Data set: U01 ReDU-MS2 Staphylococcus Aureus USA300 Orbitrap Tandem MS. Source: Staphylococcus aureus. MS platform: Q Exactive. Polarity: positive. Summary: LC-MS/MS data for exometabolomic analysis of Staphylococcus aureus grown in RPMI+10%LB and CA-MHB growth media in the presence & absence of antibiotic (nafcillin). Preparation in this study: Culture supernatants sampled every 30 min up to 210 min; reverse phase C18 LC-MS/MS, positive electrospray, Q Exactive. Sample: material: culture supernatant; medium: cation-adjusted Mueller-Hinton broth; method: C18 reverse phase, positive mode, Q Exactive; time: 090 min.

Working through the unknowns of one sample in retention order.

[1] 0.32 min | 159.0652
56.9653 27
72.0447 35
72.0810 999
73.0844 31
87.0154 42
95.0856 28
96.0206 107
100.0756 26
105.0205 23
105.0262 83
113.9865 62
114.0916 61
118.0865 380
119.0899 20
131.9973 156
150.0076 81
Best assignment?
No annotation.

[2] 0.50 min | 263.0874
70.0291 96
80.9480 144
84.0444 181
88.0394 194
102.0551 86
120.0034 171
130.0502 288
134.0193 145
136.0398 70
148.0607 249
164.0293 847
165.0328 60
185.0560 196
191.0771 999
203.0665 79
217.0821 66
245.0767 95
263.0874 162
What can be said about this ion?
Composition C9H15N2O7+; not identified further.

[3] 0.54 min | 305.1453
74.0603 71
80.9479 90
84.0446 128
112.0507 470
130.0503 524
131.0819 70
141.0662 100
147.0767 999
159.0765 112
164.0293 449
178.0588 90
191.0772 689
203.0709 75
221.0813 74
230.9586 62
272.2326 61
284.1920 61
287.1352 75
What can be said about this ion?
Fragments with one fitting formula: 159.0765 C6H11N2O3+, 147.0767 C5H11N2O3+, 141.0662 C6H9N2O2+, 131.0819 C5H11N2O2+, 130.0503 C5H8NO3+, 112.0507 C4H6N3O+, 84.0446 C4H6NO+, 74.0603 C3H8NO+.

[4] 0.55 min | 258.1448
60.0448 148 C2H6NO+
84.0445 511 C4H6NO+
84.0809 732 C5H10N+
86.0965 111 C5H12N+
102.0551 70 C4H8NO2+
106.0500 999 C3H8NO3+
110.0715 119 C5H8N3+
129.1026 621 C6H13N2O+
130.0867 167 C6H12NO2+
147.1131 196 C6H15N2O2+
171.0766 80 C7H11N2O3+ loss of C4H9NO
199.0719 177 C8H11N2O4+ loss of C3H9N
217.0819 674
218.0862 79
222.1236 66 C11H16N3O2+ loss of 2 H2O
240.1342 88 C11H18N3O3+ loss of H2O
241.1182 74 C11H17N2O4+ loss of NH3
258.1449 585 C11H20N3O4+ precursor
What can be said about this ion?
C11H20N3O4+; most likely C11H21N3O5 as [M+H-H2O]+. No structure assigned. Class: Carboxylic acids and derivatives. This scan alone may not settle the call.

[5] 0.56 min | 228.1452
70.0654 523 C4H8N+
72.0810 603 C4H10N+
84.0445 86 C4H6NO+
84.0809 532 C5H10N+
86.0965 894 C5H12N+
112.0508 327 C4H6N3O+
116.0706 135 C5H10NO2+
128.9509 155
129.1024 300 C6H13N2O+ loss of C3H5N3O
141.1026 214 C7H13N2O+ loss of C2H5N3O
163.9403 331
169.0609 155
169.0973 879 C8H13N2O2+ loss of CH5N3
187.1084 208
188.1161 224
191.0771 98
211.1192 97 C9H15N4O2+ loss of NH3
228.1456 999 C9H18N5O2+ precursor
What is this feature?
Tentative composition C9H18N5O2+. This spectrum alone may not be enough to confirm it.

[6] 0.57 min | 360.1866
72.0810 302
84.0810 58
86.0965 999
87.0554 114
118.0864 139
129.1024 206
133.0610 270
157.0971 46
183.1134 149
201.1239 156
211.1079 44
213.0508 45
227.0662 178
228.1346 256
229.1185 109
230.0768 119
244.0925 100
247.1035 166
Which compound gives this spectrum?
Fragments with one fitting formula: 129.1024 C6H13N2O+, 118.0864 C5H12NO2+, 87.0554 C3H7N2O+, 86.0965 C5H12N+, 84.0810 C5H10N+, 72.0810 C4H10N+.

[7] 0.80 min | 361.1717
72.0810 212 C4H10N+
84.0445 140 C4H6NO+
88.0394 454 C3H6NO2+
115.0504 87 C4H7N2O2+
118.0865 68 C5H12NO2+
129.0662 102 C5H9N2O2+
133.0611 999 C4H9N2O3+
148.0608 99 C5H10NO4+
183.1132 124 C9H15N2O2+
187.1081 286 C8H15N2O3+
209.0559 104
226.0822 137 C9H12N3O4+
227.0662 223 C9H11N2O5+
229.1184 118 C10H17N2O4+
244.0928 615 C9H14N3O5+
245.0965 69
284.1242 153 C12H18N3O5+ loss of C2H7NO2
344.1457 66 C14H22N3O7+ loss of NH3
Best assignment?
Likely Asp-Gln-Val, CC(C)C(NC(=O)C(CCC(N)=O)NC(=O)C(N)CC(=O)O)C(=O)O or a close isomer (C14H24N4O7, [M+H]+).
Structure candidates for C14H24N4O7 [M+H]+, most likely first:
Asp-Gln-Val, CC(C)C(NC(=O)C(CCC(N)=O)NC(=O)C(N)CC(=O)O)C(=O)O, p=0.71
something else, p=0.29

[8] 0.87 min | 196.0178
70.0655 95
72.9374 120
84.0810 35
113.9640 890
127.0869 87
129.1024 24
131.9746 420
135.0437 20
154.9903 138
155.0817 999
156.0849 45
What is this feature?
Reads as inorganic or metal-containing ion.

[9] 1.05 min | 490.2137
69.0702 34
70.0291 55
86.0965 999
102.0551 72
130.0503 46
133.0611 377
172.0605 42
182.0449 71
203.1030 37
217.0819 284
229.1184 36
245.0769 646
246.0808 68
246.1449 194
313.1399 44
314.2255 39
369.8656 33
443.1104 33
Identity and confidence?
Reads as magnesium adduct ion (MgC18H34N4O10+).

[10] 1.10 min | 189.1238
69.0702 27
75.0555 182 C2H7N2O+
79.0545 128 C6H7+
86.0965 928 C5H12N+
93.0699 61 C7H9+ loss of CH8N2O3
103.0543 771
107.0493 629 C7H7O+ loss of CH10N2O2
120.0811 75
121.0650 32
131.0495 999
132.1023 466 C6H14NO2+ loss of C2H3NO
139.9823 56
143.1182 632 C7H15N2O+ loss of CH2O2
144.0812 61
144.1219 27
149.0600 282
167.9771 156
189.1237 75 C8H17N2O3+ precursor
Which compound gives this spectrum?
C8H17N2O3+; most likely C8H16N2O3 as [M+H]+. No structure assigned. Class: Carboxylic acids and derivatives.
Structure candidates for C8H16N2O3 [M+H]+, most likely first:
Gly-Ile, CCC(C)C(NC(=O)CN)C(=O)O, p=0.30
Gly-Leu, CC(C)CC(NC(=O)CN)C(=O)O, p=0.08
something else, p=0.62

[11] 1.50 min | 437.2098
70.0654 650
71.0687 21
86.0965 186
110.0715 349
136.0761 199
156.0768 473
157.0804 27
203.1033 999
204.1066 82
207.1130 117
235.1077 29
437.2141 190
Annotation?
Fragments with one fitting formula: 156.0768 C6H10N3O2+, 136.0761 C8H10NO+, 110.0715 C5H8N3+, 86.0965 C5H12N+, 70.0654 C4H8N+.

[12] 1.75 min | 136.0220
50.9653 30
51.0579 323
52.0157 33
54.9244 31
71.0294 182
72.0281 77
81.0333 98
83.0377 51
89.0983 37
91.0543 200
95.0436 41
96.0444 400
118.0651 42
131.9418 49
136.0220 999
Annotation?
Unassigned.

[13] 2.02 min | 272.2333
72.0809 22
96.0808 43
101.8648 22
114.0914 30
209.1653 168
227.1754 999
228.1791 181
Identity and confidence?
Tentative formulas, best first: C14H30N3O2+ 0.76. If right, neutral C14H29N3O2, [M+H]+. If C14H30N3O2+: assigned ions: 227.1754 C12H23N2O2+, 209.1653 C12H21N2O+, 96.0808 C6H10N+. Mass differences fit C2H7N to 227.1754.

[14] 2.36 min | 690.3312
72.0811 275 C4H10N+
86.0965 999 C5H12N+
133.0614 58 C4H9N2O3+
169.0978 64 C8H13N2O2+
187.1082 381 C8H15N2O3+
187.1444 100 C9H19N2O2+
197.1295 200 C10H17N2O2+
209.8835 52
227.0664 119 C9H11N2O5+
229.1184 68 C10H17N2O4+
312.1557 84 C14H22N3O5+
330.1665 83 C14H24N3O6+
393.2667 52
507.4851 56
577.7672 56
581.0081 74
672.4451 61
679.0667 61
What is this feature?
C28H48N7O13+; most likely C28H47N7O13 as [M+H]+. No structure assigned. This scan alone may not settle the call.

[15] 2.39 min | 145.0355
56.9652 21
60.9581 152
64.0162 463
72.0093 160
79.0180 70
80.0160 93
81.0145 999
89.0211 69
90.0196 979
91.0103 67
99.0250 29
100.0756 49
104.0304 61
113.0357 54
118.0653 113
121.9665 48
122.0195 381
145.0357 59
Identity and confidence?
Fragments with one fitting formula: 79.0180 C5H3O+.

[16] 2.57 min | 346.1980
55.0547 46 C4H7+
70.0654 109 C4H8N+
72.0810 999 C4H10N+
73.0844 50
84.0445 50 C4H6NO+
84.0808 59 C5H10N+
86.0965 738 C5H12N+
87.0998 41
102.0550 127 C4H8NO2+
118.0865 303 C5H12NO2+
129.1025 42 C6H13N2O+
183.1133 350 C9H15N2O2+
199.1808 206 C11H23N2O+
201.1241 577 C9H17N2O3+
202.1275 52
227.1753 139 C12H23N2O2+
229.1184 349 C10H17N2O4+
230.1212 34
Which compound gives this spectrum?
C15H28N3O6+; most likely C15H27N3O6 as [M+H]+. No structure assigned.
Structure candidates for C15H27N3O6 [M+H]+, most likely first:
Val-Glu-Val, CC(C)C(N)C(=O)NC(CCC(=O)O)C(=O)NC(C(=O)O)C(C)C, p=0.28
Glu-Val-Val, CC(C)C(NC(=O)C(NC(=O)C(N)CCC(=O)O)C(C)C)C(=O)O, p=0.10
something else, p=0.62

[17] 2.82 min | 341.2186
70.0654 999 C4H8N+
72.0810 258 C4H10N+
74.0602 83 C3H8NO+
84.0446 105 C4H6NO+
84.0808 134 C5H10N+
86.0965 131 C5H12N+
99.9483 74
120.0811 289 C8H10N+
129.1025 354 C6H13N2O+
136.0761 104 C8H10NO+
147.1130 86 C6H15N2O2+
176.0268 71
244.1656 272 C11H22N3O3+ loss of C5H7NO
270.9382 76
280.0978 90
319.7555 77
341.2182 437 C16H29N4O4+ precursor
Annotation?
Tentatively prolylprolyllysine, NCCCCC(NC(=O)C1CCCN1C(=O)C1CCCN1)C(=O)O or a related isomer (C16H28N4O4, [M+H]+). Class: Polypeptides.
Structure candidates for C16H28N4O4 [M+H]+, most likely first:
prolylprolyllysine, NCCCCC(NC(=O)C1CCCN1C(=O)C1CCCN1)C(=O)O, p=0.67
something else, p=0.33

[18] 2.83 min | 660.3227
70.0291 102 C3H4NO+
70.0654 140 C4H8N+
72.0810 999 C4H10N+
84.0444 214 C4H6NO+
86.0964 412 C5H12N+
129.0663 100 C5H9N2O2+
129.1026 105 C6H13N2O+
133.0612 358 C4H9N2O3+
141.0665 65 C6H9N2O2+
147.0766 266 C5H11N2O3+
171.1132 103 C8H15N2O2+
244.0930 434 C9H14N3O5+
244.1293 299 C10H18N3O4+
258.1082 229 C10H16N3O5+
259.0931 254 C10H15N2O6+
278.1246 87
306.1195 313
419.2041 121
Which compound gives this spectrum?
C27H46N7O12+; most likely C27H45N7O12 as [M+H]+. No structure assigned. This scan alone may not settle the call.

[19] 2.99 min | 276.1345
65.0960 44
70.0654 769 C4H8N+
72.0810 345 C4H10N+
84.0809 255 C5H10N+
86.0964 50 C5H12N+
99.0553 92 C4H7N2O+
118.0863 51 C5H12NO2+
129.1026 71 C6H13N2O+
146.0600 56 C9H8NO+
157.8044 49
181.1337 45
187.1364 48
188.0711 999 C11H10NO2+ loss of C3H8N2O
189.0738 52
205.0974 629 C11H13N2O2+ loss of C3H5NO
230.1292 44 C13H16N3O+ loss of CH2O2
234.7577 48
276.1344 276 C14H18N3O3+ precursor
What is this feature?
Tentatively Alanyl-tryptophan, CC(N)C(=O)NC(Cc1c[nH]c2ccccc12)C(=O)O or a related isomer (C14H17N3O3, [M+H]+). Class: Carboxylic acids and derivatives.
Structure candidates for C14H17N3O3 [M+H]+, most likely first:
Alanyl-tryptophan, CC(N)C(=O)NC(Cc1c[nH]c2ccccc12)C(=O)O, p=0.70
something else, p=0.30

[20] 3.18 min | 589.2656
70.0654 999 C4H8N+
72.0811 88 C4H10N+
86.0965 308 C5H12N+
109.0949 66
183.1496 808 C10H19N2O+
184.1532 77
185.9744 68
189.1059 70 C8H17N2OS+
211.1444 282 C11H19N2O2+
219.0800 109
247.0754 80
268.1093 79
272.9659 70
314.1722 67 C14H24N3O5+
328.0572 72 C7H14N5O8S+
343.1982 396 C15H27N4O5+
457.3531 75
537.1010 72
Identity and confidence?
C24H41N6O9S+; most likely C24H40N6O9S as [M+H]+. No structure assigned.

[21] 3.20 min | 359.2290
70.0654 269 C4H8N+
72.0811 195 C4H10N+
84.0444 34
84.0809 34
86.0965 999 C5H12N+
102.0550 83 C4H8NO2+
118.0868 27
120.0813 23
129.1026 38
131.1183 127 C6H15N2O+
143.1182 104 C7H15N2O+
183.1133 117 C9H15N2O2+
183.1495 48 C10H19N2O+
215.1390 269 C10H19N2O3+
228.1340 34
229.1182 199 C10H17N2O4+
242.1501 91 C11H20N3O3+
243.1337 229 C11H19N2O4+
What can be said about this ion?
Tentatively Ile-Gln-Val, CCC(C)C(N)C(=O)NC(CCC(N)=O)C(=O)NC(C(=O)O)C(C)C or a related isomer (C16H30N4O5, [M+H]+). Class: Carboxylic acids and derivatives.
Structure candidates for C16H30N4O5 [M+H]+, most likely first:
Ile-Gln-Val, CCC(C)C(N)C(=O)NC(CCC(N)=O)C(=O)NC(C(=O)O)C(C)C, p=0.38
Leu-Gln-Val, CC(C)CC(N)C(=O)NC(CCC(N)=O)C(=O)NC(C(=O)O)C(C)C, p=0.11
something else, p=0.51

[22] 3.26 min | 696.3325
70.0654 999 C4H8N+
86.0964 188 C5H12N+
147.0767 403 C5H11N2O3+
171.1130 269 C8H15N2O2+
173.2112 62
181.0975 218 C9H13N2O2+
199.1085 95 C9H15N2O3+
233.1286 117 C13H17N2O2+
241.1183 60
244.1291 871
245.1324 66
261.1234 69 C14H17N2O3+
308.1587 60 C13H23N3NaO4+
425.2160 296
471.2220 118
568.2743 114
626.2356 77
696.3312 304 C32H47N7NaO9+ precursor
Annotation?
Tentatively CC(N)C(=O)NC(C(=O)N1CCCC1C(=O)NC(Cc1ccc(O)cc1)C(=O)N1CCCC1C(=O)NC(CCC(N)=O)C(=O)O)C(C)C or a related isomer (C32H47N7O9, [M+Na]+). Class: Carboxylic acids and derivatives. This ion alone may not settle the call.

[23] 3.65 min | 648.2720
60.0449 43 C2H6NO+
70.0654 315 C4H8N+
72.0810 64 C4H10N+
84.0444 77 C4H6NO+
86.0965 999 C5H12N+
87.0998 35
102.0550 435 C4H8NO2+
173.1285 60 C8H17N2O2+
181.0607 45 C8H9N2O3+
233.1496 40
311.0866 43
326.6642 35
329.0981 176 C13H17N2O8+
398.1190 356 C16H20N3O9+
416.1293 134
579.9789 37
583.8231 41
605.3373 35
Annotation?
C26H42N5O14+; most likely C26H41N5O14 as [M+H]+. No structure assigned. Class: Carboxylic acids and derivatives.

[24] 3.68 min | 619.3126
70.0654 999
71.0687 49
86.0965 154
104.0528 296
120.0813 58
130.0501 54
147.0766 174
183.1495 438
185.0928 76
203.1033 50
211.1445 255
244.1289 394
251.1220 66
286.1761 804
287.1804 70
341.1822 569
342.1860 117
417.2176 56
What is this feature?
Tentative formulas, best first: C34H43N4O7+ 0.17. Fragments with one fitting formula: 147.0766 C5H11N2O3+, 130.0501 C5H8NO3+, 120.0813 C8H10N+, 86.0965 C5H12N+, 70.0654 C4H8N+.

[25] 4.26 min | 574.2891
70.0654 999 C4H8N+
72.0810 46 C4H10N+
86.0965 219 C5H12N+
116.0709 201 C5H10NO2+
139.1594 41
183.1497 728 C10H19N2O+
211.1445 198 C11H19N2O2+
219.0802 68
247.0743 51
328.2231 209 C16H30N3O4+
329.2278 49
344.1289 46 C14H22N3O5S+
368.3664 51
384.2218 46 C20H34NO4S+
412.3396 49
505.2467 41
545.2493 44
566.9800 46
What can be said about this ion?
C25H44N5O8S+; most likely C25H43N5O8S as [M+H]+. No structure assigned. This scan alone may not settle the call.
